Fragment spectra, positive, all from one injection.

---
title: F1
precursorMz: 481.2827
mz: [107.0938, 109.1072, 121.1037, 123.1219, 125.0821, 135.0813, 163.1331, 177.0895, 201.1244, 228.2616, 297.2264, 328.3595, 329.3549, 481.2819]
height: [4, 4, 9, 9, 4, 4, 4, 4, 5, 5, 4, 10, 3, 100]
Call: Fragments with one fitting formula: 163.1331 C8H19O3+. Retention time: 8.5 min.

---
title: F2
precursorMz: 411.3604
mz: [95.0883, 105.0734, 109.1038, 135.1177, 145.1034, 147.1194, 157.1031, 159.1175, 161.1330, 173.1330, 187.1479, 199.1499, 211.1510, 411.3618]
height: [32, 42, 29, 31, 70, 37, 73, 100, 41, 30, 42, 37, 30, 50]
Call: The ion is C29H47O+. This scan alone may not settle the call. Retention time: 8.5 min.

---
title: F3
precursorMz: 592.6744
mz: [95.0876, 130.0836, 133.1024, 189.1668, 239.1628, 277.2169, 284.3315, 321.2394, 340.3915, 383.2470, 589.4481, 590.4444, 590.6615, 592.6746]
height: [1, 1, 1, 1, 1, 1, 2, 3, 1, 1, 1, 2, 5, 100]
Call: Ion formula probably C41H86N+. Retention time: 8.8 min.

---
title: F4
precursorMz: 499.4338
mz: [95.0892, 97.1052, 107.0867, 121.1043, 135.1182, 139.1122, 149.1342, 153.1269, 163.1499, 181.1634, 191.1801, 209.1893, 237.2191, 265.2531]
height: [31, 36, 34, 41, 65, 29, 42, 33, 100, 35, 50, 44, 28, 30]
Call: The ion is C30H59O5+. This scan alone may not settle the call. Retention time: 8.3 min.

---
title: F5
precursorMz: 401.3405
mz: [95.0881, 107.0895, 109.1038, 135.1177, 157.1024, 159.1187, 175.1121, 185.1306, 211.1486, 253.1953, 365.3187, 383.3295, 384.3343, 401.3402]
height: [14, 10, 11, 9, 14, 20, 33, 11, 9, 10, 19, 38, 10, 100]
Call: Fragments with one fitting formula: 159.1187 C12H15+, 157.1024 C12H13+, 135.1177 C10H15+. Retention time: 8.2 min.

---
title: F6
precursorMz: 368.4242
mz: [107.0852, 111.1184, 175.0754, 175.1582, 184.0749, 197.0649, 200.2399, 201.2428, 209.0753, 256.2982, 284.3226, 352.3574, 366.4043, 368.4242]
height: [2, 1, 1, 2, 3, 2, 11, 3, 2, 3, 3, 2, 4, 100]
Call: The ion is C25H54N+. Retention time: 7.9 min.

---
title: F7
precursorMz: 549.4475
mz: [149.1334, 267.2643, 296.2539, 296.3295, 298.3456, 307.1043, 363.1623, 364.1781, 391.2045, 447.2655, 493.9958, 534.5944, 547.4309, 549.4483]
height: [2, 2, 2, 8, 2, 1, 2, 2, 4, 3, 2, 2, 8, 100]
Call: The ion is C32H62NaO5+. Another ion of the same compound would help confirm this. Retention time: 8.7 min.

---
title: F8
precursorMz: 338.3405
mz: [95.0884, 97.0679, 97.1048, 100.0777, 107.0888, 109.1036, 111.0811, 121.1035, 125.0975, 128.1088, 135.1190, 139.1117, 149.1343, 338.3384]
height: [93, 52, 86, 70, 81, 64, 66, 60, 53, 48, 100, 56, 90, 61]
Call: Fragments with one fitting formula: 125.0975 C8H13O+. Retention time: 8.4 min.

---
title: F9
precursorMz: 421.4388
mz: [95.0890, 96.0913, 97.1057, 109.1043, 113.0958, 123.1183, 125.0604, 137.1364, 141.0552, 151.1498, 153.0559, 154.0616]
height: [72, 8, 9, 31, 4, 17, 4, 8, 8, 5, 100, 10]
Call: Ion formula probably C29H57O+. Another ion of the same compound would help confirm this. Much of the strong signal is not assigned to this ion. Retention time: 9.0 min.

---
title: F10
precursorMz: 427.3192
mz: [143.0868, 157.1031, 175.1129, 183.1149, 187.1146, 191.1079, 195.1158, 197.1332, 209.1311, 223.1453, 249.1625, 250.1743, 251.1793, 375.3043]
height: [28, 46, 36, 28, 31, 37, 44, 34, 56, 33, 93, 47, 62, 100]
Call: The ion is C28H43O3+. This scan alone may not settle the call. Retention time: 8.0 min.

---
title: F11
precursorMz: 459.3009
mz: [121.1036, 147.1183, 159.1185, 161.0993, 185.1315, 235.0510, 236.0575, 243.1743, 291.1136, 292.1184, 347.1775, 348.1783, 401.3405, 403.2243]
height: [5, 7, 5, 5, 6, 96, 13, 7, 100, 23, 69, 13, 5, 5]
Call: Fragments with one fitting formula: 159.1185 C12H15+, 147.1183 C11H15+. Retention time: 8.5 min.

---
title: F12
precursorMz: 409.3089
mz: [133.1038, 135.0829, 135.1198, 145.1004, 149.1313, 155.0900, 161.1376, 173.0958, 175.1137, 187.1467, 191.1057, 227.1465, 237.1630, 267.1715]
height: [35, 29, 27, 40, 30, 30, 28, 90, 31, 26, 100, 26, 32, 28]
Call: Ion formula probably C28H41O2+. This scan alone may not settle the call. Retention time: 8.0 min.

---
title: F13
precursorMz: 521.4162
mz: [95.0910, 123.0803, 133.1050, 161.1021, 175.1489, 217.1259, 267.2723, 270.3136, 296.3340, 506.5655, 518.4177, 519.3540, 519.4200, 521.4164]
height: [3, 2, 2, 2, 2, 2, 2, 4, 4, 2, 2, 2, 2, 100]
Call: The ion is C30H58NaO5+. Another ion of the same compound would help confirm this. Retention time: 8.3 min.

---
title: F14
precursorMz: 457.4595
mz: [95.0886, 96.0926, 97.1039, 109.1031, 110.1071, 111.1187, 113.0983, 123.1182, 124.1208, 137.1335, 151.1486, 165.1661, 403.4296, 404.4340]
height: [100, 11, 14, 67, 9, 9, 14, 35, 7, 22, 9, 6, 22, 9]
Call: Likely formula C29H60O3 ([M+H]+, ion C29H61O3+). Much of the strong signal is not assigned to this ion. Retention time: 8.9 min.

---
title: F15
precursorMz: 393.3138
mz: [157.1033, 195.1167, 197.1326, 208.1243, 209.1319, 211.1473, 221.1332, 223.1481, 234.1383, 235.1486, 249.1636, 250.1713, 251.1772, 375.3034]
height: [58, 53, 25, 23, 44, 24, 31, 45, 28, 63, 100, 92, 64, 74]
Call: Ion formula probably C28H41O+. Another ion of the same compound would help confirm this. Retention time: 8.0 min.
Peaks:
- m/z 250.1713 C19H22+•
- m/z 249.1636 C19H21+
- m/z 235.1486 C18H19+
- m/z 223.1481 C17H19+
- m/z 221.1332 C17H17+
- m/z 197.1326 C15H17+
- m/z 195.1167 C15H15+

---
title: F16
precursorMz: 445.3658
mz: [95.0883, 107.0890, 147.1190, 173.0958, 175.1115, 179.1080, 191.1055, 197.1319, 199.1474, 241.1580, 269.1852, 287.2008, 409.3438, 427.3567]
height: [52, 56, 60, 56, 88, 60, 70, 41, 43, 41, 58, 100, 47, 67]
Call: Precursor loses H2O to 427.3567. Retention time: 8.3 min.

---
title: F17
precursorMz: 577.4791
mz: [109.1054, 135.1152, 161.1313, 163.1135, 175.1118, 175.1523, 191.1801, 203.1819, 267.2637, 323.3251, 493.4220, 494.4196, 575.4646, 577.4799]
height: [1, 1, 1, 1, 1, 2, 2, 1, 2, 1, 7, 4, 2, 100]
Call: Fragments with one fitting formula: 163.1135 C11H15O+. Retention time: 8.6 min.

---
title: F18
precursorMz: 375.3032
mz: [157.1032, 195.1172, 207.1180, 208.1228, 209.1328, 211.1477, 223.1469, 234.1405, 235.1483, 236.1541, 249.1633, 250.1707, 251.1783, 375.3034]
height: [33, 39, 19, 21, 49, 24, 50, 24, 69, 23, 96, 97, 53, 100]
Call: No annotation. Retention time: 8.0 min.

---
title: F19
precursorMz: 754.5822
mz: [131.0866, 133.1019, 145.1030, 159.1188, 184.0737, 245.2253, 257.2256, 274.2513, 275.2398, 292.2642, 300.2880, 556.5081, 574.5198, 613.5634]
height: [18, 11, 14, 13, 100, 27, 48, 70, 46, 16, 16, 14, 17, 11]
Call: Fragments with one fitting formula: 145.1030 C11H13+, 133.1019 C10H13+, 131.0866 C10H11+. Retention time: 8.5 min.

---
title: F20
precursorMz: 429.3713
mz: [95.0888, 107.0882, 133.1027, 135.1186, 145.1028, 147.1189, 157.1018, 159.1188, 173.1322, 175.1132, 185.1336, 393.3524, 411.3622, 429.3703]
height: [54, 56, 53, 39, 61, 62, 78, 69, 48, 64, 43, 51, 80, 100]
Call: Precursor loses H2O to 411.3622, 2 H2O to 393.3524. Fragments with one fitting formula: 157.1018 C12H13+, 145.1028 C11H13+, 135.1186 C10H15+, 133.1027 C10H13+. Retention time: 8.6 min.

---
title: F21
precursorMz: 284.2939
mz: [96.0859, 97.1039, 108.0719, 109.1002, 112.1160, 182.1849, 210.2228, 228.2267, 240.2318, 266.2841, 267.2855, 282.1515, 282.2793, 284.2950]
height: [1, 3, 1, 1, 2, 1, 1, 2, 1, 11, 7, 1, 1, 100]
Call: The ion is C18H38NO+. Retention time: 8.5 min.

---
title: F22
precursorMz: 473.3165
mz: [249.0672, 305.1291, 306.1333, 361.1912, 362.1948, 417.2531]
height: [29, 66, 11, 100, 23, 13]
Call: Candidate ion formulas, none certain: C31H41N2O2+ (64% of fragment height). Retention time: 8.4 min.

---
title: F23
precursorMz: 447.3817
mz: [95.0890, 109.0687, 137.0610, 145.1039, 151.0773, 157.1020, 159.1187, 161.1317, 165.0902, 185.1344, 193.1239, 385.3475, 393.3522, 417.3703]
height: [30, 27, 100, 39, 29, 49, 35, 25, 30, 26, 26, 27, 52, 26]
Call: Ion formula probably C29H51O3+. Likely class: Steroids and steroid derivatives. Retention time: 8.7 min.
Peaks:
- m/z 393.3522 C29H45+ loss of 3 H2O
- m/z 385.3475 C27H45O+ loss of C2H6O2
- m/z 193.1239 C12H17O2+
- m/z 185.1344 C14H17+
- m/z 159.1187 C12H15+
- m/z 157.1020 C12H13+
- m/z 137.0610 C8H9O2+
Chance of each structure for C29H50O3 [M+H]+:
- 3,7,16-Trihydroxystigmast-5-ene, CCC(CCC(C)C1C(O)CC2C3C(O)C=C4CC(O)CCC4(C)C3CCC21C)C(C)C 0.14
- CCC(CCC(C)(O)C1CCC2C3C(O)C=C4CC(O)CCC4(C)C3CCC21C)C(C)C 0.12
- something else 0.74

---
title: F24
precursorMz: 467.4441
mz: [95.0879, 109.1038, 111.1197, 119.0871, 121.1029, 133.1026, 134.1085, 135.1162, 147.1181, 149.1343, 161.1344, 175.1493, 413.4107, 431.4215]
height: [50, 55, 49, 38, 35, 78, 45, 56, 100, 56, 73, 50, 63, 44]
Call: Likely formula C30H58O3 ([M+H]+, ion C30H59O3+). Retention time: 8.7 min.

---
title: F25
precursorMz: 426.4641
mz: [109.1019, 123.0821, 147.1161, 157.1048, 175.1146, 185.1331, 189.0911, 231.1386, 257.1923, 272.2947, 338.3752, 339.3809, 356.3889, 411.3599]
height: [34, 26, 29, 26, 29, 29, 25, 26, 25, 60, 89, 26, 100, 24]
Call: Ion formula probably C28H60NO+. This scan alone may not settle the call. Much of the strong signal is not assigned to this ion. Retention time: 8.8 min.

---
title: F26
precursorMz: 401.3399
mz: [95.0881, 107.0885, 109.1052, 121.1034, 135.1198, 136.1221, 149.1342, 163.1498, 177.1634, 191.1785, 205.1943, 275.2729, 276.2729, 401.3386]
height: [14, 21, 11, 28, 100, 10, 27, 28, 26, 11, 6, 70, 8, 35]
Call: Fragments with one fitting formula: 163.1498 C12H19+, 149.1342 C11H17+. Retention time: 8.5 min.

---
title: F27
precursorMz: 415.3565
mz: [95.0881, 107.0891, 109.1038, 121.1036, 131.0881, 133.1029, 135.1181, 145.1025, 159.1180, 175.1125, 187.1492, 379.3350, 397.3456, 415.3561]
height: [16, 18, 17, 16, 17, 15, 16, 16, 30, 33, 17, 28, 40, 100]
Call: The ion is C28H47O2+. This scan alone may not settle the call. Retention time: 8.3 min.

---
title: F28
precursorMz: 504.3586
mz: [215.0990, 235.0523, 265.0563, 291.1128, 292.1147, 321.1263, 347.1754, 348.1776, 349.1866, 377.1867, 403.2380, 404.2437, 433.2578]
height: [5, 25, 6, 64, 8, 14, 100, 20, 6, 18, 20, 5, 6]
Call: Ion formula probably C30H51NO3P+. This scan alone may not settle the call. Retention time: 8.5 min.

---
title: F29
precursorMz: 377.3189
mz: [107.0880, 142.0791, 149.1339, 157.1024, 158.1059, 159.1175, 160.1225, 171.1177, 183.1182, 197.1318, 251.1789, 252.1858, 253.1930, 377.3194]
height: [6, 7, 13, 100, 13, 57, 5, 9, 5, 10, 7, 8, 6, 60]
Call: The ion is C28H41+. This scan alone may not settle the call. Retention time: 8.1 min.
Peaks:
- m/z 377.3194 C28H41+ (precursor)
- m/z 183.1182 C14H15+
- m/z 171.1177 C13H15+
- m/z 159.1175 C12H15+
- m/z 157.1024 C12H13+
- m/z 149.1339 C11H17+

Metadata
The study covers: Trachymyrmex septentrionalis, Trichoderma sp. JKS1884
Acquired on: maXis
Extract: dichloromethane:methanol 2:1
Treatment: untreated (dry)
Material: fungus garden
Time: day 4
Study: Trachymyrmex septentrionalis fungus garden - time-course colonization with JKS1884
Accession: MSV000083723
